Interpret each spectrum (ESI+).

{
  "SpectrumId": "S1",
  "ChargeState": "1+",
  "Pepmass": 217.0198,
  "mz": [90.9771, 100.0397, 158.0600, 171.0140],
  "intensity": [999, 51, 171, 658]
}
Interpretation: Candidate ion formulas, none certain: C7H10N2O2PS+ (score 0.08, explains 66%). Precursor loses CH2O2 to 171.0140. Retention 1.1 min.

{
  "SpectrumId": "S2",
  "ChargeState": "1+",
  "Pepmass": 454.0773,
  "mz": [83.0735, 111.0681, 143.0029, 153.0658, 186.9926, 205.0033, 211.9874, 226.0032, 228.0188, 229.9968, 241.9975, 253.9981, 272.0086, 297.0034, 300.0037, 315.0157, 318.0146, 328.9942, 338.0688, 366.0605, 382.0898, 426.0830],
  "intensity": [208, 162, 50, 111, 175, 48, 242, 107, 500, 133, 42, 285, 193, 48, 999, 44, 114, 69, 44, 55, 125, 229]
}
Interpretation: Candidate ion formulas, none certain: C14H22N3O10P2+ (score 0.14, explains 100%). Precursor loses CO to 426.0830. Retention 1.1 min.

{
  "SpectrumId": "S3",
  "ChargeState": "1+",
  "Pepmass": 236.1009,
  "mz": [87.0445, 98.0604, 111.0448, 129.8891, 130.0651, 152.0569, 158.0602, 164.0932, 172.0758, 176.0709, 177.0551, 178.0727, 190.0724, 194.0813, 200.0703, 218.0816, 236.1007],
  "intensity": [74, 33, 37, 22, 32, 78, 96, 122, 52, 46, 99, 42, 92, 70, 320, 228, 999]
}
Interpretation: Fragments with one fitting formula: 111.0448 C6H7O2+, 98.0604 C5H8NO+, 87.0445 C4H7O2+. Retention 1.1 min.

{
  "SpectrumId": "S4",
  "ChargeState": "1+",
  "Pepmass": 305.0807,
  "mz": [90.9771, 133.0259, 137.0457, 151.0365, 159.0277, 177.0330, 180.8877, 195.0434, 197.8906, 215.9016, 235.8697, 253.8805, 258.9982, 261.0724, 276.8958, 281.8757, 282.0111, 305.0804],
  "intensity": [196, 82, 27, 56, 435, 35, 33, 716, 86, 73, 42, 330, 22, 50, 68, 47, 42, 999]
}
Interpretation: Ion formula probably C19H13O4+. Retention 1.2 min.

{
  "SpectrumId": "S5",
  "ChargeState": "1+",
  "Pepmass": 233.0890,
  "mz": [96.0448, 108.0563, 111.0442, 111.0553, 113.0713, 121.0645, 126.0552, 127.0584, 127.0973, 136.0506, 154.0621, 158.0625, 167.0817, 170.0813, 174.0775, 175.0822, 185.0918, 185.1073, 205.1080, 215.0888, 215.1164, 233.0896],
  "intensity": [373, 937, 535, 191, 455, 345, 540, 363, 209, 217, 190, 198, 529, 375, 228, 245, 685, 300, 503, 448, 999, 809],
  "ion": ["C5H6NO+", "C7H8O+•", "C6H7O2+", "C5H7N2O+", "C5H9N2O+", "C8H9O+", "C6H8NO2+", "", "", "", "C9H9NNa+", "", "C8H11N2O2+", "C8H12NO3+", "C8H11N2NaO+•", "", "C8H13N2O3+", "", "", "", "", "C10H14N2NaO3+ precursor"]
}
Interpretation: Ion formula probably C10H14N2NaO3+. This ion alone may not settle the call. (p = 0.64). Retention 1.2 min.

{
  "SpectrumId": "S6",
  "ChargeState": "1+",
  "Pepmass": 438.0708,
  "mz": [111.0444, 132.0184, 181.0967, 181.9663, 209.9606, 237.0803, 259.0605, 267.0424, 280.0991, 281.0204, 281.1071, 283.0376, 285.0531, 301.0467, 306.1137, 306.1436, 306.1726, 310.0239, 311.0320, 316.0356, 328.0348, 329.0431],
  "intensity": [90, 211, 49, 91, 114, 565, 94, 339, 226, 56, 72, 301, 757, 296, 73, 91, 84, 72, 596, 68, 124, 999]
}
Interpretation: Candidate ion formulas, none certain: C19H21ClN3O3S2+ (score 0.09, explains 94%). Fragments with one fitting formula: 111.0444 C6H7O2+. Retention 1.2 min.

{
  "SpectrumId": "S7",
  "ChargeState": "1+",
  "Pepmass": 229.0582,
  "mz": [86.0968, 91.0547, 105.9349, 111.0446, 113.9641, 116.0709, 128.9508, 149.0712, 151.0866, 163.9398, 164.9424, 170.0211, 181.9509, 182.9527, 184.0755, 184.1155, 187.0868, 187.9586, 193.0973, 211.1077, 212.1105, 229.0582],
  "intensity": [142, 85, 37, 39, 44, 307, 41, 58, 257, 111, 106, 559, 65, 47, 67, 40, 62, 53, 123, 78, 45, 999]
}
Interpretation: Fragments with one fitting formula: 116.0709 C5H10NO2+, 111.0446 C6H7O2+, 91.0547 C7H7+. Commonly read as 91.0547 (benzyl or tropylium), though other structures fit. Retention 1.4 min.

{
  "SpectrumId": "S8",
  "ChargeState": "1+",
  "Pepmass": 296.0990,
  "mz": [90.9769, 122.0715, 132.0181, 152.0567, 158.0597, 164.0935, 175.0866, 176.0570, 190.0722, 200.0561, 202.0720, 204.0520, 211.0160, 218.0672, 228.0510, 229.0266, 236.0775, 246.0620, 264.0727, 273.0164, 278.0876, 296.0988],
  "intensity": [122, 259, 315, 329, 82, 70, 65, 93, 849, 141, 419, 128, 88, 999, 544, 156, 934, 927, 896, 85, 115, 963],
  "ion": ["", "C6H8N3+", "", "C5H6N5O+", "", "C7H10N5+", "C10H11N2O+", "C7H6N5O+", "", "", "", "C8H6N5O2+", "", "C9H8N5O2+", "C10H6N5O2+", "", "C9H10N5O3+", "C10H8N5O3+", "C10H10N5O4+", "", "C11H12N5O4+", "C11H14N5O5+ precursor"]
}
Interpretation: Ion C11H14N5O5+, likely [M+H]+ of C11H13N5O5; structure open. (p = 0.87). Retention 1.4 min.

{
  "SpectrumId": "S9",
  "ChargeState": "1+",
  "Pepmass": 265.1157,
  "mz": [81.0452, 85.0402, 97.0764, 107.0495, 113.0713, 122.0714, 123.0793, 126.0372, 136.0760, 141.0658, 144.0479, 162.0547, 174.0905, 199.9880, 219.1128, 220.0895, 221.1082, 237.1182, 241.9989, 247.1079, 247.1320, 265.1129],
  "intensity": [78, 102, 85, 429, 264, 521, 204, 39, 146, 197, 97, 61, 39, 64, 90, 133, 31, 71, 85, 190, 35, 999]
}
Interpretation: Fragments with one fitting formula: 141.0658 C6H9N2O2+, 136.0760 C8H10NO+, 113.0713 C5H9N2O+, 107.0495 C7H7O+, 97.0764 C5H9N2+, 85.0402 C3H5N2O+, 81.0452 C4H5N2+. Commonly read as 136.0760 (tyrosine immonium), though other structures fit. Retention 1.4 min.

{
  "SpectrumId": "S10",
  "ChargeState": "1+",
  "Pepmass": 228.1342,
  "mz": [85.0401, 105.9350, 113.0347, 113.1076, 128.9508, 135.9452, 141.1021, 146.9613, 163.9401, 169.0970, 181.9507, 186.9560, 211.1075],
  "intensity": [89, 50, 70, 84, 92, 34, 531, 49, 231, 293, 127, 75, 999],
  "ion": ["C3H5N2O+", "", "C4H5N2O2+", "C6H13N2+", "", "", "C7H13N2O+", "", "", "C8H13N2O2+", "", "", "C10H15N2O3+"]
}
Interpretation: Ion C10H18N3O3+, likely [M+H]+ of C10H17N3O3; structure open. (p = 0.86). Retention 1.6 min.
Structure candidates for C10H17N3O3 [M+H]+, most likely first: Cordycedipeptide A, CCC(C)C1NC(=O)C(CC(N)=O)NC1=O: 0.39 | CC(C)CC1NC(=O)C(CC(N)=O)NC1=O: 0.20 | other: 0.41

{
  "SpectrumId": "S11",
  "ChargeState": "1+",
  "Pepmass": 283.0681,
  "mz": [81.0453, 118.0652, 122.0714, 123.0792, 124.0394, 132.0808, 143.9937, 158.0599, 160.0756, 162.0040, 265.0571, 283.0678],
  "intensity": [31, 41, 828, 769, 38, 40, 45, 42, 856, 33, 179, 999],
  "ion": ["", "C8H8N+", "C6H8N3+", "C6H9N3+•", "", "C9H10N+", "C5H6NS2+", "C10H8NO+", "C10H10NO+", "", "C11H13N4S2+", "C11H15N4OS2+ precursor"]
}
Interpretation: Ion formula probably C11H15N4OS2+. (p = 0.58). Retention 1.6 min.

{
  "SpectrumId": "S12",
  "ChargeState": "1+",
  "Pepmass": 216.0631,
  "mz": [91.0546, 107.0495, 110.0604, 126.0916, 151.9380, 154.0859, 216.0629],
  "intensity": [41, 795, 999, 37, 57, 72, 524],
  "ion": ["C7H7+", "C7H7O+", "C6H8NO+", "", "", "", "C10H11NNaO3+ precursor"]
}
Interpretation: [M+Na]+ of C10H11NO3; a weak lead is actarit, CC(=O)Nc1ccc(CC(=O)O)cc1 or something close to it. (p = 0.52). Retention 1.8 min.
Structure candidates for C10H11NO3 [M+Na]+, most likely first: actarit, CC(=O)Nc1ccc(CC(=O)O)cc1: 0.47 | other: 0.53

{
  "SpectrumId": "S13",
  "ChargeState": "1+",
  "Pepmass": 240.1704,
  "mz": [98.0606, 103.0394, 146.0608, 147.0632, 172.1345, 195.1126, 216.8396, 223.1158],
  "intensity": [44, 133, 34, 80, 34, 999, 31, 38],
  "ion": ["C5H8NO+", "", "", "", "", "C10H15N2O2+", "", ""]
}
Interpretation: Ion formula probably C12H22N3O2+. (p = 0.74). Retention 1.9 min.

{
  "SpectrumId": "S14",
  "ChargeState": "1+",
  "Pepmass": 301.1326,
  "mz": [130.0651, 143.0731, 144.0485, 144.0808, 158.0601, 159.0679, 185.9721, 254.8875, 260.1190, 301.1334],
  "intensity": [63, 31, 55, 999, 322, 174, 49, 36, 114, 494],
  "ion": ["C9H8N+", "", "", "C10H10N+", "C10H8NO+", "C10H9NO+•", "", "", "C19H16O+•", "C20H17N2O+ precursor"]
}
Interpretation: Ion C20H17N2O+, likely [M+H]+ of C20H16N2O; structure open. (p = 0.75). Retention 2.1 min.
Structure candidates for C20H16N2O [M+H]+, most likely first: OC(Cc1ccnc2ccccc12)c1ccnc2ccccc12 (in silico): 0.10 | other: 0.90

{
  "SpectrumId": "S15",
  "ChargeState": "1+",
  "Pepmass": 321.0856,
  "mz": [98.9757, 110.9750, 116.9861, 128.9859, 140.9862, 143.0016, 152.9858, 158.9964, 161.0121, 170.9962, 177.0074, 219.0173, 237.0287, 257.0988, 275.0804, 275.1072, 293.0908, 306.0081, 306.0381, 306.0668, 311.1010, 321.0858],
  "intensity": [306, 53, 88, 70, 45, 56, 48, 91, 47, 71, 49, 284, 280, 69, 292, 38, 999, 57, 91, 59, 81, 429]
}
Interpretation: Reads as metal adduct ion. (p = 0.86). Retention 2.1 min.

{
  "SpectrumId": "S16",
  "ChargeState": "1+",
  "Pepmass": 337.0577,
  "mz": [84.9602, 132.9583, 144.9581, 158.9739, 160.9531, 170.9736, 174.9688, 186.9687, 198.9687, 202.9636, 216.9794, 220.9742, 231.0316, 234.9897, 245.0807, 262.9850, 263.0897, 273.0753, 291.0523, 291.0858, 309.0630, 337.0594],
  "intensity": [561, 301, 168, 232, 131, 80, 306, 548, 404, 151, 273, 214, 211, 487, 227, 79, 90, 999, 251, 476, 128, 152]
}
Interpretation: Precursor loses CO to 309.0630, CH2O2 to 291.0523. Retention 2.1 min.

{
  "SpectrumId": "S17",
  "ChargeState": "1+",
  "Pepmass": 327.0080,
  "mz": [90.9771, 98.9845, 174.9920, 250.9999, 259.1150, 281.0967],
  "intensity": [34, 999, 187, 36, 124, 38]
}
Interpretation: Ion formula probably C9H19Cl3O4P+. Retention 2.3 min.

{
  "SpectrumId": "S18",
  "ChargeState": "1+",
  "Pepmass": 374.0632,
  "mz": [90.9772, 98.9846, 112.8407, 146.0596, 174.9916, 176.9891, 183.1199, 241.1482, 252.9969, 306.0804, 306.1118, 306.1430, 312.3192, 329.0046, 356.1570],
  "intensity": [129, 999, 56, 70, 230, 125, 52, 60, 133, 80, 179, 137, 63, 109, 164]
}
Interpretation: Candidate ion formulas, none certain: C14H17NO9P+ (score 0.60, explains 46%). Top candidate: [M+H]+ of C14H16NO9P. Under C14H17NO9P+: main product ions: 329.0046 C12H10O9P+, 146.0596 C9H8NO+, 98.9846 H4O4P+. Precursor loses C2H7N to 329.0046. Retention 2.3 min.

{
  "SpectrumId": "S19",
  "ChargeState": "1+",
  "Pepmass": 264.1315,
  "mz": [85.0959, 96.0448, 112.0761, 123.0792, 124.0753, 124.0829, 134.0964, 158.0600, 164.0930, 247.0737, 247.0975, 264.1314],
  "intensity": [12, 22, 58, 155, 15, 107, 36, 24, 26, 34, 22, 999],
  "ion": ["", "C5H6NO+", "C6H10NO+", "C6H9N3+•", "C7H10NO+", "", "C9H12N+", "C10H8NO+", "", "", "", "C11H19N3NaO3+ precursor"]
}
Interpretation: [M+Na]+ of C11H19N3O3; a weak lead is CC(C)CC1NC(=O)C(CCC(N)=O)NC1=O or something close to it. This ion alone may not settle the call. (p = 0.56). Retention 2.3 min.

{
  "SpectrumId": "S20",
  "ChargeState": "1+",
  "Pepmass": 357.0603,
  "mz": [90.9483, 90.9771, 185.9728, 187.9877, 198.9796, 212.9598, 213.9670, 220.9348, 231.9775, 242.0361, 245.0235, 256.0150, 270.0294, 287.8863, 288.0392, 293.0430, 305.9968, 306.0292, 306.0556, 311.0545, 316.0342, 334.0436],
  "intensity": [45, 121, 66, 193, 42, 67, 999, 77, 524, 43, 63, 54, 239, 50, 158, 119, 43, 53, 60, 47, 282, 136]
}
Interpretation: Reads as inorganic or metal-containing ion. (p = 0.80). Retention 2.3 min.

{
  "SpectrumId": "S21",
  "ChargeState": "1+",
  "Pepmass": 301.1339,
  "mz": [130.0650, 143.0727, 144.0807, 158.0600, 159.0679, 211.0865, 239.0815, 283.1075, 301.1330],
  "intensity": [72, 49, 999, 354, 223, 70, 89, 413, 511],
  "ion": ["C9H8N+", "", "C10H10N+", "C10H8NO+", "C10H9NO+•", "C13H11N2O+", "", "", "C20H17N2O+ precursor"]
}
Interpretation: Ion C20H17N2O+, likely [M+H]+ of C20H16N2O; structure open. (p = 0.74). Retention 2.6 min.
Structure candidates for C20H16N2O [M+H]+, most likely first: OC(Cc1ccnc2ccccc12)c1ccnc2ccccc12 (in silico): 0.10 | other: 0.90

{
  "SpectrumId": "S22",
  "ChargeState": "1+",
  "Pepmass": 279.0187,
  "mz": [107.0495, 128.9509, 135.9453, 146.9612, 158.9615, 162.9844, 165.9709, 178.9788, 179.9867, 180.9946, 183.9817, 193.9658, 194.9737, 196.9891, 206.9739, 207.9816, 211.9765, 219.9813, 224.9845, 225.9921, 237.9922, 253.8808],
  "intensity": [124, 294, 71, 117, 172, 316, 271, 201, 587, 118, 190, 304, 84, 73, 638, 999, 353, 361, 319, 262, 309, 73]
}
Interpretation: Candidate ion formulas, none certain: C10H7N4O4S+ (score 0.20, explains 89%). Fragments with one fitting formula: 107.0495 C7H7O+. Retention 2.6 min.

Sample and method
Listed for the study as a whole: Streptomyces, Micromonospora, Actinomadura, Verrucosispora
Acquired on: Q Exactive
Time: 7 days
Method: Q Exactive, C18, positive mode
Material: bacterial culture crude extract
Extract: ethyl acetate
Medium: medium A1
Strain: PTE-012
Project: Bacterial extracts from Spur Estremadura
